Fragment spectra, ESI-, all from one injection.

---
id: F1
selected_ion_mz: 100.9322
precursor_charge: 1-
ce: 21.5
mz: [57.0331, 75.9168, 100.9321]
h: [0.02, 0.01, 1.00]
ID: Reads as inorganic or metal-containing ion. This scan alone may not settle the call. (p = 0.78). RT 27.3 min.

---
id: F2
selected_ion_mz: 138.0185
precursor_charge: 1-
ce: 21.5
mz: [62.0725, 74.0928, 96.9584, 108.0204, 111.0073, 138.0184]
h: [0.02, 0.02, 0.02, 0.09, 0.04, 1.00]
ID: Reads as inorganic or metal-containing ion. This scan alone may not settle the call. (p = 0.78). RT 27.3 min.

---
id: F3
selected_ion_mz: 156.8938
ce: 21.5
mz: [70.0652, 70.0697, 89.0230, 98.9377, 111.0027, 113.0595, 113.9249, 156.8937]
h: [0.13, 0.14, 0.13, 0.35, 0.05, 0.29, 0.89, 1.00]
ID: Reads as inorganic or metal-containing ion. (p = 0.80) The spectrum may be mixed. RT 27.3 min.

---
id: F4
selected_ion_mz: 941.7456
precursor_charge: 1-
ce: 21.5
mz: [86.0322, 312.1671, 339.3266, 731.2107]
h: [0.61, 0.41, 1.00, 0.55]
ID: Tentatively CCCCCCCCCCCCCCCCCCCCCC(=O)OCC1OC(OC2CCC3(C)C(=CCC4C3CCC3(C)C(C(C)C=CC(CC)C(C)C)CCC43)C2)C(O)C(O)C1O or a related isomer (C57H100O7, [M+HCOO]-). Some main peaks are unassigned, so the spectrum may be mixed. RT 27.3 min.

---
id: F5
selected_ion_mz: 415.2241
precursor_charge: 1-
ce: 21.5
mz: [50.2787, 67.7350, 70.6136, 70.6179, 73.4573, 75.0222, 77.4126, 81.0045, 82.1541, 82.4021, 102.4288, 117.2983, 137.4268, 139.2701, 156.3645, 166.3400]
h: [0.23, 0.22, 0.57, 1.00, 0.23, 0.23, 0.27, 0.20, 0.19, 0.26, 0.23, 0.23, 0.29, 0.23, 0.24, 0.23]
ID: Tentative composition C23H31N2O5-. Another ion of the same compound would help confirm this. Some main peaks are unassigned, so the spectrum may be mixed. RT 27.3 min.

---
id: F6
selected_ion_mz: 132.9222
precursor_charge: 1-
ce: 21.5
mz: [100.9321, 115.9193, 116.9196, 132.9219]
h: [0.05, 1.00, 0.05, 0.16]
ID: Reads as inorganic or metal-containing ion. This scan alone may not settle the call. (p = 0.78). RT 27.3 min.

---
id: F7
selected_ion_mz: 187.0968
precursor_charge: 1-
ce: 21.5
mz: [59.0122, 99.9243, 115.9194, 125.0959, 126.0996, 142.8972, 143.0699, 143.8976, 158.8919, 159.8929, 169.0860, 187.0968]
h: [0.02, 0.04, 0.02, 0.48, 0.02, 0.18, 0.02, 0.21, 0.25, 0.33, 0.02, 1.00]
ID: Reads as inorganic or metal-containing ion. This scan alone may not settle the call. (p = 0.78). RT 27.3 min.

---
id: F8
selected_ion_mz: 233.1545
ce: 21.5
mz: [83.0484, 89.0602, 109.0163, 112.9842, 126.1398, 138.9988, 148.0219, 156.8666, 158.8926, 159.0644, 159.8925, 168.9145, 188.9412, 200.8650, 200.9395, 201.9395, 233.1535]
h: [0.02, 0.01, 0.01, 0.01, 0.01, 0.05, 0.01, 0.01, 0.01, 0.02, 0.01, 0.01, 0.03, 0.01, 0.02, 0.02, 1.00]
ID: Reads as inorganic or metal-containing ion. This scan alone may not settle the call. (p = 0.78). RT 27.3 min.

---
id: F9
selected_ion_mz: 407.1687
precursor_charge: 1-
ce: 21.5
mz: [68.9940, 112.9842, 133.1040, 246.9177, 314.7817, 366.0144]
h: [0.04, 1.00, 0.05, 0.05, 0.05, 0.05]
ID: Ion formula C19H26F3O6-; adduct and structure open. Another ion of the same compound would help confirm this. RT 27.3 min.

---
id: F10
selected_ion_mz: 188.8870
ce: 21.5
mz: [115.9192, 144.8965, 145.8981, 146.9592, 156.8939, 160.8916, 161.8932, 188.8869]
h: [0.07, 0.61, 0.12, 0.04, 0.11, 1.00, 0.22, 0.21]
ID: Reads as inorganic or metal-containing ion. (p = 0.80). RT 27.3 min.

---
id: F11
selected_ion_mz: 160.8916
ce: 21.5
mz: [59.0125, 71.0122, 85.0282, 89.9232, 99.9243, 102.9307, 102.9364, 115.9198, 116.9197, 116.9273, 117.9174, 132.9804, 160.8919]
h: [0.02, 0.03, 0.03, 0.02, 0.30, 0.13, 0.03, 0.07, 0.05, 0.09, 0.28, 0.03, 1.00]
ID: Reads as inorganic or metal-containing ion. (p = 0.80) The spectrum may be mixed. RT 27.3 min.

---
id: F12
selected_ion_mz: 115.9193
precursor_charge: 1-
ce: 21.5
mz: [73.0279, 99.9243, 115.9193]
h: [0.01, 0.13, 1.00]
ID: Reads as inorganic or metal-containing ion. This scan alone may not settle the call. (p = 0.78). RT 27.3 min.

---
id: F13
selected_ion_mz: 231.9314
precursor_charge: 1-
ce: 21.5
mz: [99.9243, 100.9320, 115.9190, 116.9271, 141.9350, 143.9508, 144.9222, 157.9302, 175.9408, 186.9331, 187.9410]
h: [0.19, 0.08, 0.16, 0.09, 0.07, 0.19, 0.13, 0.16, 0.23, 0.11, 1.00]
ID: Reads as inorganic or metal-containing ion. (p = 0.80). RT 27.3 min.

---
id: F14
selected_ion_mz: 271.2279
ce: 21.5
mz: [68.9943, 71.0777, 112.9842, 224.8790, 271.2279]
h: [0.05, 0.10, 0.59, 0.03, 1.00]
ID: Tentative composition C16H31O3-. This scan alone may not settle the call. The spectrum may be mixed. RT 27.3 min.

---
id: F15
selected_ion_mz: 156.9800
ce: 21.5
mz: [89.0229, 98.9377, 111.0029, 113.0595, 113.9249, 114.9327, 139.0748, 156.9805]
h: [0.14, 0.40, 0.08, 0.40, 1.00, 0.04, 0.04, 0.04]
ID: Reads as inorganic or metal-containing ion. (p = 0.80) The spectrum may be mixed. RT 27.3 min.

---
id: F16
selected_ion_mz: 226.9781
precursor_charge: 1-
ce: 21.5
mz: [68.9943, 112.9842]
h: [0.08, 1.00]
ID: Reads as inorganic or metal-containing ion. This scan alone may not settle the call. (p = 0.78). RT 27.3 min.

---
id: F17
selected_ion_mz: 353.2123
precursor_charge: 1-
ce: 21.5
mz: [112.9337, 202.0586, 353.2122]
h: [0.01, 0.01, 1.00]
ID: Tentative composition C23H29O3-. This scan alone may not settle the call. RT 27.3 min.

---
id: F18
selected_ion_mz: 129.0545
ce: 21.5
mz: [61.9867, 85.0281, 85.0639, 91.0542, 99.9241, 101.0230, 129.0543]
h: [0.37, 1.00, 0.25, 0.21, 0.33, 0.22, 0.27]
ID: No formula scored well. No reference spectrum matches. The spectrum may be mixed. RT 27.3 min.

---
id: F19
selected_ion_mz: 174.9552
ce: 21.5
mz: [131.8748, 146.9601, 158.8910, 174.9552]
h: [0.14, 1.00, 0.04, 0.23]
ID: Reads as inorganic or metal-containing ion. (p = 0.80). RT 27.3 min.

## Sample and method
Sample origin: Solanum lycopersicum
MS platform: Thermo Q Exactive Plus Orbitrap
Preparation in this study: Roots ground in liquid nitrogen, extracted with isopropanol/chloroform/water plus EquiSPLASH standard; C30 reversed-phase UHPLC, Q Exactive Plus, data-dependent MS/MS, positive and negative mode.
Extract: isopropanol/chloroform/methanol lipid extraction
Strain: Moneymaker
Method: C30 reversed phase, negative mode
Material: roots
Treatment: hypoxia (48 h waterlogging)
Dataset: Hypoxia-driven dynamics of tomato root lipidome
